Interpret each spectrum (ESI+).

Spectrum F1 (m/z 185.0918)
VS (>50%) at m/z 139.0863 [C7H11N2O+ loss of CH2O2]	167.0813 [C8H11N2O2+ loss of H2O].
S (15-50%) at m/z 84.9597	85.0396 [C3H5N2O+ loss of C5H8O2]	97.0396 [C4H5N2O+ loss of C4H8O2].
M (4-15%) at m/z 102.9702	114.9559	116.9714	120.9807	123.0549 [C6H7N2O+ loss of C2H6O2]	132.9666	143.9966	162.0070	185.0930 [C8H13N2O3+ (precursor)].
Result: Ion C8H13N2O3+, likely [M+H]+ of C8H12N2O3; structure open. It comes off at 46 s.
Ranked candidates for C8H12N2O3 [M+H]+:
- 5-(2-oxo-1H-imidazol-3-yl)pentanoic acid, O=C(O)CCCCn1cc[nH]c1=O, p=0.29
- none of these, p=0.71

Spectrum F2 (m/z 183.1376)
VS (>50%) at m/z 107.0854 [C8H11+ loss of C3H8O2]	113.9636	125.0960 [C8H13O+ loss of C3H6O]	131.9741.
S (15-50%) at m/z 81.0699 [C6H9+ loss of C5H10O2]	85.0648 [C5H9O+ loss of C6H10O]	95.0854 [C7H11+ loss of C4H8O2]	101.0596 [C5H9O2+ loss of C6H10]	105.0698 [C8H9+ loss of C3H10O2]	123.1166 [C9H15+ loss of C2H4O2]	141.9584	147.1167 [C11H15+ loss of 2 H2O]	159.9691	165.1272 [C11H17O+ loss of H2O].
Result: Ion C11H19O2+, likely [M+H]+ of C11H18O2; structure open. It comes off at 133 s.

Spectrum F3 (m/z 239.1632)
VS (>50%) at m/z 203.1064.
S (15-50%) at m/z 95.0855 [C7H11+ loss of C7H12O3]	105.0698 [C8H9+ loss of C6H14O3]	119.0853 [C9H11+ loss of C5H12O3]	121.1010 [C9H13+ loss of C5H10O3]	147.1168 [C11H15+ loss of C3H8O3]	161.0963 [C11H13O+ loss of C3H10O2]	161.1324 [C12H17+ loss of C2H6O3]	175.1115 [C12H15O+ loss of C2H8O2]	185.0963	193.1218 [C12H17O2+ loss of C2H6O]	221.1162	221.1521 [C14H21O2+ loss of H2O]	239.1612 [C14H23O3+ (precursor)].
Result: The ion is C14H23O3+. It comes off at 160 s.

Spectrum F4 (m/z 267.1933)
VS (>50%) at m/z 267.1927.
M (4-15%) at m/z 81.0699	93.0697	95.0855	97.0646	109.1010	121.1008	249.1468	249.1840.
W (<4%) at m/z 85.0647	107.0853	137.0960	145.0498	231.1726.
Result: Losses from the precursor: H2O to 249.1840, 2 H2O to 231.1726. Low-mass fragments fit 121.1008 C9H13+. No confident formula. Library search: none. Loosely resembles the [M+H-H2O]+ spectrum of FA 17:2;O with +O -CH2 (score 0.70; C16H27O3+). It comes off at 190 s.

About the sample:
Organism: Homo sapiens
Instrument: Q Exactive
Sample: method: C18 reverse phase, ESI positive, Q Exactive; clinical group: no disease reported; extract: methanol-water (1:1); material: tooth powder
Title: phase2 1000 teeth
